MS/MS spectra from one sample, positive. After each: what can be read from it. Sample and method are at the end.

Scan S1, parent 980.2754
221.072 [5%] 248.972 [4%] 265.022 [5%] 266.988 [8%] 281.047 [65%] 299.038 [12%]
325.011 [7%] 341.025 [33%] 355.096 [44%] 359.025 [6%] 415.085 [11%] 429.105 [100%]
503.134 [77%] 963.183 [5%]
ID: Reads as siloxane background ion. This scan alone may not settle the call. Confidence 0.93. Eluted at 67.4 min.

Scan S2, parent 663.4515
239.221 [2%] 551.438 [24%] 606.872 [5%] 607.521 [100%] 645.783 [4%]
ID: Ion formula C42H64O4P+; adduct and structure open. This scan alone may not settle the call. Much of the strong signal is not assigned to this ion. Eluted at 68.0 min.

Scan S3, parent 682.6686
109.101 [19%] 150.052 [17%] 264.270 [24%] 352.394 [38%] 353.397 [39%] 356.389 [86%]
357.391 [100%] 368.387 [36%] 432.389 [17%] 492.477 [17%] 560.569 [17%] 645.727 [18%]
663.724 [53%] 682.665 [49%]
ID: Ion formula probably C43H88NO4+. Eluted at 68.1 min.

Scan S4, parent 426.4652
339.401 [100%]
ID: Ion formula C28H60NO+; adduct and structure open. This scan alone may not settle the call. Eluted at 68.2 min.

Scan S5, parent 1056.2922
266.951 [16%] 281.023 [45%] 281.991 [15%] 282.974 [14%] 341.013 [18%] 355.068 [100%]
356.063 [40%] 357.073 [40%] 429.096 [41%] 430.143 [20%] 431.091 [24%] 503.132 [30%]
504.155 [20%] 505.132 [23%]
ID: Reads as siloxane background ion. This scan alone may not settle the call. Confidence 0.93. Eluted at 68.3 min.

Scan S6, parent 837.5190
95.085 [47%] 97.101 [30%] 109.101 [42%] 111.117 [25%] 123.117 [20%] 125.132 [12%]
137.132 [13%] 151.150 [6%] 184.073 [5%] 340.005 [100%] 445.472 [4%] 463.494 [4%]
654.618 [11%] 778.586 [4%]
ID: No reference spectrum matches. No formula scored well. Fragments with one fitting formula: 123.117 C9H15+, 111.117 C8H15+, 109.101 C8H13+, 97.101 C7H13+, 95.085 C7H11+. Eluted at 68.6 min.

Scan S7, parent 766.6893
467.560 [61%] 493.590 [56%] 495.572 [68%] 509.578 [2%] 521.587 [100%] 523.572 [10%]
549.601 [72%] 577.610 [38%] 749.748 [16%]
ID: Ion formula C47H92NO6+; adduct and structure open. This scan alone may not settle the call. Eluted at 68.6 min.

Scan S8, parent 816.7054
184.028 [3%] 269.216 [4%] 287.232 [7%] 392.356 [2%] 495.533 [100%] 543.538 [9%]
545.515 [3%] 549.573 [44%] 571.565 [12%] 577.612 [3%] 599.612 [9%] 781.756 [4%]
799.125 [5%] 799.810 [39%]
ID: Ion formula probably C51H94NO6+. Eluted at 68.6 min.

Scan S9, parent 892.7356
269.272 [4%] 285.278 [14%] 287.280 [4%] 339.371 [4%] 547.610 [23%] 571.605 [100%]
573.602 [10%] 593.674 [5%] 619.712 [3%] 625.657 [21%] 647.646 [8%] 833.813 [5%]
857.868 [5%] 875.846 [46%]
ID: Ion formula probably C57H98NO6+. Class: Glycerolipids. Confidence 0.80. Eluted at 68.6 min.

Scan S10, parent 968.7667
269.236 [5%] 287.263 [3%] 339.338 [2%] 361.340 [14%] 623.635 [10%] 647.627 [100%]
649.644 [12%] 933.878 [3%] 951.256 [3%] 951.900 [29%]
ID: Ion formula probably C63H102NO6+. Eluted at 68.7 min.

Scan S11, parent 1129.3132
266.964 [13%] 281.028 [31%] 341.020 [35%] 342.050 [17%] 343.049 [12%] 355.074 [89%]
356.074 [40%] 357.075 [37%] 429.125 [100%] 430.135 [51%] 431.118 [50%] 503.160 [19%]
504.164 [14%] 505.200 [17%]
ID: Reads as siloxane background ion. This scan alone may not settle the call. Confidence 0.93. Eluted at 68.9 min.

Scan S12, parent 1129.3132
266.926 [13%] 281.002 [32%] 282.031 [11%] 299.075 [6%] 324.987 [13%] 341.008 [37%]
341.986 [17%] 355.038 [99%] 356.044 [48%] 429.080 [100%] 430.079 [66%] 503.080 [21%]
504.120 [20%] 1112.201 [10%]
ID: Reads as siloxane background ion. This scan alone may not settle the call. Confidence 0.93. Eluted at 68.9 min.

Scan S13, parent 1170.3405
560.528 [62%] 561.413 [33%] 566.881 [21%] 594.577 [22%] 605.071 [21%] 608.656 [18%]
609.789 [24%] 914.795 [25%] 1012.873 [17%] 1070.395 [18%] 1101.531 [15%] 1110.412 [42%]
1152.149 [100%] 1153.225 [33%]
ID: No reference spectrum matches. No formula scored well. Eluted at 69.0 min.

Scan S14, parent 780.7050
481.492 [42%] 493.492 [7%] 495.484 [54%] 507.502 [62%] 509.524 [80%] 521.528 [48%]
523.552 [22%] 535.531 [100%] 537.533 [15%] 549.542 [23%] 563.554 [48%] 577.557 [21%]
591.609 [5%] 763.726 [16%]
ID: Ion formula probably C48H94NO6+. Eluted at 69.1 min.

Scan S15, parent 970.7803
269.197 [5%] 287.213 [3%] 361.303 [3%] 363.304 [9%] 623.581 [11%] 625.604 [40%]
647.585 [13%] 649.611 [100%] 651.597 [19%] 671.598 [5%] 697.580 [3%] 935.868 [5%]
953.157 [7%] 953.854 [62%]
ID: C63H104NO6+; most likely C63H100O6 as [M+NH4]+. No structure assigned. Class: Glycerolipids. This scan alone may not settle the call. Confidence 0.93. Eluted at 69.2 min.

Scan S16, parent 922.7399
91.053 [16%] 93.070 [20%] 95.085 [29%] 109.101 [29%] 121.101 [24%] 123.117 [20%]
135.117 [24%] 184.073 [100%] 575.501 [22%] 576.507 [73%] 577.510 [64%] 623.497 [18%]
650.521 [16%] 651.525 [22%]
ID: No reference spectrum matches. No formula scored well. Fragments with one fitting formula: 135.117 C10H15+, 123.117 C9H15+, 121.101 C9H13+, 109.101 C8H13+, 95.085 C7H11+. Eluted at 69.4 min.

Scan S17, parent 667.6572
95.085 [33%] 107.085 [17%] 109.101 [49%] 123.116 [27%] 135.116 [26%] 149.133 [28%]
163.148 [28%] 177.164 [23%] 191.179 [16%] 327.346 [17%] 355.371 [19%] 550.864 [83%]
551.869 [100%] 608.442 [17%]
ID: Ion formula probably C43H87O4+. This scan alone may not settle the call. Eluted at 69.4 min.

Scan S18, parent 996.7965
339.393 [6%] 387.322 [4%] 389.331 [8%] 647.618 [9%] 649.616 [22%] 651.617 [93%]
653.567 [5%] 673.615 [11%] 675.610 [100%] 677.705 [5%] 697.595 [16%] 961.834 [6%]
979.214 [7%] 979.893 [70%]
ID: Ion formula probably C65H106NO6+. Class: Glycerolipids. Confidence 0.77. Eluted at 69.5 min.

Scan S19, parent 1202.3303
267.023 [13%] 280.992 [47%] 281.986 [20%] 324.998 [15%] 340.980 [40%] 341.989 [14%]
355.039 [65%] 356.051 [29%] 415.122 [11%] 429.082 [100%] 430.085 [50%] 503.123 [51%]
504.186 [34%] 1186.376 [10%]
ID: Reads as siloxane background ion. This scan alone may not settle the call. Confidence 0.93. Eluted at 69.5 min.

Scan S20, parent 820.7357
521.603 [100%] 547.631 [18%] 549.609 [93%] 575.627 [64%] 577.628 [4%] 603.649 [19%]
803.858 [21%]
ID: Ion formula probably C51H98NO6+. This scan alone may not settle the call. Eluted at 69.6 min.

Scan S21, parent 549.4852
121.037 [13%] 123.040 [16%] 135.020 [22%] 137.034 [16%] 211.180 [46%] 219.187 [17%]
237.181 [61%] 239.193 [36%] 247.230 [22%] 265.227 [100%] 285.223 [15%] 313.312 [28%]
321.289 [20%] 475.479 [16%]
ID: Ion formula C35H65O4+; adduct and structure open. This scan alone may not settle the call. Much of the strong signal is not assigned to this ion. Eluted at 69.6 min.

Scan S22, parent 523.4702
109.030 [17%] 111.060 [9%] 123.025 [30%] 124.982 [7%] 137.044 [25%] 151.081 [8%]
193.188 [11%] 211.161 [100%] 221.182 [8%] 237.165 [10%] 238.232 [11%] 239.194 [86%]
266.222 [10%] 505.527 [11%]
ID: Ion formula C33H63O4+; adduct and structure open. This scan alone may not settle the call. Eluted at 69.6 min.

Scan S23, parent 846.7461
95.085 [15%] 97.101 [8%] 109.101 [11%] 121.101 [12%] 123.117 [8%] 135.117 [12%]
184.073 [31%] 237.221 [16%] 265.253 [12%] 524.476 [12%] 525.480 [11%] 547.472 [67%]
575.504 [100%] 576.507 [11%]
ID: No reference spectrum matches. No formula scored well. Fragments with one fitting formula: 135.117 C10H15+, 123.117 C9H15+, 121.101 C9H13+, 109.101 C8H13+, 95.085 C7H11+. Eluted at 69.6 min.

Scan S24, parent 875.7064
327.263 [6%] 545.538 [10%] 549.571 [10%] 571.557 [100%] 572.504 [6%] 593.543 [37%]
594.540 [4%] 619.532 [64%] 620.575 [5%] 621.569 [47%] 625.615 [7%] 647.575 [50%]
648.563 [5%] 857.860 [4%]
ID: Ion formula C55H96NaO6+; adduct and structure open. This scan alone may not settle the call. Eluted at 69.7 min.

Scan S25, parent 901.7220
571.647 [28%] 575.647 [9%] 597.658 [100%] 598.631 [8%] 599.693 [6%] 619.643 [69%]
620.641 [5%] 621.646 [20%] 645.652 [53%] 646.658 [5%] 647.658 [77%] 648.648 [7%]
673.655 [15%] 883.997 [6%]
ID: Ion formula C57H98NaO6+; adduct and structure open. This scan alone may not settle the call. Eluted at 69.7 min.

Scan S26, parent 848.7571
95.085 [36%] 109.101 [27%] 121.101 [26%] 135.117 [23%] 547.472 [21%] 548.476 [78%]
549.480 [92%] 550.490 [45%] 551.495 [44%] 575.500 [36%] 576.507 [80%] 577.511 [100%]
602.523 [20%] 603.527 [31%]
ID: Ion formula probably C53H100NO6+. What was isolated is the M+2 isotope of that ion. Eluted at 69.8 min.

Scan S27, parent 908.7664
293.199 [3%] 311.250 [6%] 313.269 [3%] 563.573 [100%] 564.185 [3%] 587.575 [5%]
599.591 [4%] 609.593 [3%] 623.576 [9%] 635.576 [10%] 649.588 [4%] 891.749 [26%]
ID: Ion formula probably C58H102NO6+. Confidence 0.75. Eluted at 69.8 min.

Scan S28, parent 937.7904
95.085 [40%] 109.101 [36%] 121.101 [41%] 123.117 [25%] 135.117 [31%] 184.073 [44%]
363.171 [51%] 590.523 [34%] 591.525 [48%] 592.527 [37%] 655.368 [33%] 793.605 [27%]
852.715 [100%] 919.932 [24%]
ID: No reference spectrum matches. No formula scored well. Fragments with one fitting formula: 135.117 C10H15+, 123.117 C9H15+, 121.101 C9H13+, 109.101 C8H13+, 95.085 C7H11+. Eluted at 69.9 min.

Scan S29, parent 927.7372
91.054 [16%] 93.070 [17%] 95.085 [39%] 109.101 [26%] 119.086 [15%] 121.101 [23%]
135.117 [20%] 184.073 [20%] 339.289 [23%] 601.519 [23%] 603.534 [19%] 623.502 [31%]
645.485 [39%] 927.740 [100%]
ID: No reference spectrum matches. No formula scored well. Fragments with one fitting formula: 135.117 C10H15+, 121.101 C9H13+, 109.101 C8H13+, 95.085 C7H11+, 93.070 C7H9+. Eluted at 69.9 min.

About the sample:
Species: Homo sapiens
Instrument: LTQ Orbitrap Velos
Preparation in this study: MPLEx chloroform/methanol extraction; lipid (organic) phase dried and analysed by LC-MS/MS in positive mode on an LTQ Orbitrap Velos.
Run details: time: 0 hours; treatment: icMERS-CoV infection; method: lipidomics, positive mode; material: Calu-3 2B4 cells
Data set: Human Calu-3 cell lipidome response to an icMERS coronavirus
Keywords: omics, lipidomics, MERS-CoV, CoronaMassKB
